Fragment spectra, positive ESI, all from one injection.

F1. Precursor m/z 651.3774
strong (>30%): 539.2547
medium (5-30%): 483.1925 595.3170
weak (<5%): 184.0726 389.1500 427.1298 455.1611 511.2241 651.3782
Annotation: Losses from the precursor: C4H8 to 595.3170. Formula candidates: C28H59O16+ (score 0.54, explains 95%); C39H56O6P+ (score 0.37, explains 100%). The first would be C28H58O16 as [M+H]+. If C28H59O16+: main product ions: 595.3170 C24H51O16+, 539.2547 C20H43O16+, 483.1925 C16H35O16+. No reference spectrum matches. Retention time: 39.1 min.

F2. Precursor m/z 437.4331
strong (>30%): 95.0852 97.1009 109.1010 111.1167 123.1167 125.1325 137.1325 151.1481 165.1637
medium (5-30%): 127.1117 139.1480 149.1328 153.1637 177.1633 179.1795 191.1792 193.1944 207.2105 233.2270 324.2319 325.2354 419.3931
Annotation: Ion C29H57O2+, likely [M+H]+ of C29H56O2; structure open. Retention time: 39.1 min.
Peak assignments: 95.0852 C7H11+; 97.1009 C7H13+; 109.1010 C8H13+; 111.1167 C8H15+; 123.1167 C9H15+; 125.1325 C9H17+; 127.1117 C8H15O+; 137.1325 C10H17+; 139.1480 C10H19+; 149.1328 C11H17+; 151.1481 C11H19+; 153.1637 C11H21+; 165.1637 C12H21+; 177.1633 C13H21+; 179.1795 C13H23+; 191.1792 C14H23+; 193.1944 C14H25+; 207.2105 C15H27+; 233.2270 C17H29+

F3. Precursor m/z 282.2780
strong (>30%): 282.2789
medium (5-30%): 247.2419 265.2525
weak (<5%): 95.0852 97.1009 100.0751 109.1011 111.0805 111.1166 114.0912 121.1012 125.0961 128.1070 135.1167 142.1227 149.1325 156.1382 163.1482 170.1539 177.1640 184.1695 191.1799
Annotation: Tentatively the lipid FA 18:1 amide (C18H35NO, [M+H]+). Retention time: 39.4 min.
Peak assignments: 95.0852 C7H11+; 97.1009 C7H13+; 100.0751 C5H10NO+; 109.1011 C8H13+; 111.0805 C7H11O+; 111.1166 C8H15+; 114.0912 C6H12NO+; 121.1012 C9H13+; 125.0961 C8H13O+; 128.1070 C7H14NO+; 135.1167 C10H15+; 142.1227 C8H16NO+; 149.1325 C11H17+; 156.1382 C9H18NO+; 170.1539 C10H20NO+; 184.1695 C11H22NO+; 247.2419 C18H31+; 265.2525 C18H33O+; 282.2789 C18H36NO+ (precursor)

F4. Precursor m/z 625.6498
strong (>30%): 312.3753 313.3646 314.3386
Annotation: Best ion formula, uncertain: C40H83N2O2+. What was isolated is the M+2 isotope of that ion. Retention time: 38.8 min.

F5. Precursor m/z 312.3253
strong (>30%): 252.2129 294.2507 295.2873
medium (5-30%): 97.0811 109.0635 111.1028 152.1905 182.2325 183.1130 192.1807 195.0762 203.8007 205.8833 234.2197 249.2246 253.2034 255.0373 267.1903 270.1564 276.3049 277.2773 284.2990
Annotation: Best ion formula, uncertain: C20H42NO+. Retention time: 39.6 min.

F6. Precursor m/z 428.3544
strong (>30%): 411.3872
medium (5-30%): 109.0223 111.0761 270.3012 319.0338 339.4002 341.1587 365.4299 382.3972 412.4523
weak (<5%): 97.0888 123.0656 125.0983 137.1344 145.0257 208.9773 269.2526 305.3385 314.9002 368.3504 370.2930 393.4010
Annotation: The ion is C25H50NO2S+. A better scan would help confirm this. Much of the strong signal is not assigned to this ion. Retention time: 39.3 min.

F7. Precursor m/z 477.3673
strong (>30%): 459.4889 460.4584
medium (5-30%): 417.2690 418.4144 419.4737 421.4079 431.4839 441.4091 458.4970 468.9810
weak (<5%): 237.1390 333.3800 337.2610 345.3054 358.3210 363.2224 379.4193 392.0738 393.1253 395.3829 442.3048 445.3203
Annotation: The ion is C28H49N2O4+. A better scan would help confirm this. Much of the strong signal is not assigned to this ion. Retention time: 39.2 min.

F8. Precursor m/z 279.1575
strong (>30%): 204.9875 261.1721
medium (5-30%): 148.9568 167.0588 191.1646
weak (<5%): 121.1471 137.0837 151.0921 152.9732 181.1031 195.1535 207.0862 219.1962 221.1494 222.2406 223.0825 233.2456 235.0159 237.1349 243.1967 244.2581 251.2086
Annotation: Best ion formula, uncertain: C16H23O4+. A better scan would help confirm this. Much of the strong signal is not assigned to this ion. Retention time: 38.9 min.

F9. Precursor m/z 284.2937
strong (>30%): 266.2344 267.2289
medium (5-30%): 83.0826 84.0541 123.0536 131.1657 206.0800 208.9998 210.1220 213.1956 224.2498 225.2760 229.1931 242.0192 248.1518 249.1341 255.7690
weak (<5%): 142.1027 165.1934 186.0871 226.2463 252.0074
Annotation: Best ion formula, uncertain: C18H38NO+. Much of the strong signal is not assigned to this ion. Retention time: 39.0 min.

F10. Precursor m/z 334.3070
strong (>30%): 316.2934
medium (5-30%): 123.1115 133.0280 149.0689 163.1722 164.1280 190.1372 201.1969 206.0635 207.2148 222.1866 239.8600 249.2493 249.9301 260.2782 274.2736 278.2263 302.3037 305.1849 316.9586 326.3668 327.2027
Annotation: Best ion formula, uncertain: C20H41NNaO+. This ion alone may not settle the call. Much of the strong signal is not assigned to this ion. Retention time: 38.5 min.

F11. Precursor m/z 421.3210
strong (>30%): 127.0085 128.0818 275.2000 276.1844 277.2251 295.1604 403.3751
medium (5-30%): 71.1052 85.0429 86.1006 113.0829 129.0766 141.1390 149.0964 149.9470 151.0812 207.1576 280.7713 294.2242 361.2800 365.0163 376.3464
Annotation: Fragments with one fitting formula: 149.0964 C10H13O+, 141.1390 C8H17N2+, 128.0818 C5H10N3O+. No formula scored well. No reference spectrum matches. Retention time: 39.3 min.

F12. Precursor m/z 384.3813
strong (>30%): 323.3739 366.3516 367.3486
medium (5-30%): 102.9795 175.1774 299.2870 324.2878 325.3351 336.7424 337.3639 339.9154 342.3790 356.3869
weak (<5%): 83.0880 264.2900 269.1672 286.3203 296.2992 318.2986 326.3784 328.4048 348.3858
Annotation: Best ion formula, uncertain: C24H50NO2+. A better scan would help confirm this. Retention time: 39.8 min.

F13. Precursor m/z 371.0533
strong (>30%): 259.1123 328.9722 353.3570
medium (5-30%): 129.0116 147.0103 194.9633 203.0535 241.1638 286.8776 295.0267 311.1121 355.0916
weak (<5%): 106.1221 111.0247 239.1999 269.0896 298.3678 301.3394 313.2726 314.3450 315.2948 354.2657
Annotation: Reads as metal adduct ion. A better scan would help confirm this. Retention time: 39.7 min.

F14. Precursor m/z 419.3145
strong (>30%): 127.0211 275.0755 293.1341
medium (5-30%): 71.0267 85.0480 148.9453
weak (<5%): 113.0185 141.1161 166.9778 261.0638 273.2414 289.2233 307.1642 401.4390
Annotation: Best ion formula, uncertain: C26H43O4+. A better scan would help confirm this. Much of the strong signal is not assigned to this ion. Retention time: 39.6 min.

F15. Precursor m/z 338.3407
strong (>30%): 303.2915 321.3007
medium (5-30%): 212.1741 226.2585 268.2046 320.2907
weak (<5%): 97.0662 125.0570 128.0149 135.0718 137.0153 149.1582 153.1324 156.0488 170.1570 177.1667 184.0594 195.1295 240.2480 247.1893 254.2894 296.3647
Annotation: The ion is C22H44NO+. A better scan would help confirm this. Retention time: 39.5 min.

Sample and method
Organism: Homo sapiens
Acquired on: LTQ Orbitrap Velos
Study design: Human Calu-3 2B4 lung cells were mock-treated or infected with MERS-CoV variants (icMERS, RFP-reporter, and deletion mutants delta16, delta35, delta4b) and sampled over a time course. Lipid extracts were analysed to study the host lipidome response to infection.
Time: 0 hours
Material: Calu-3 2B4 cells
Treatment: MERS-CoV delta4b mutant infection
Method: lipidomics, positive mode
Dataset: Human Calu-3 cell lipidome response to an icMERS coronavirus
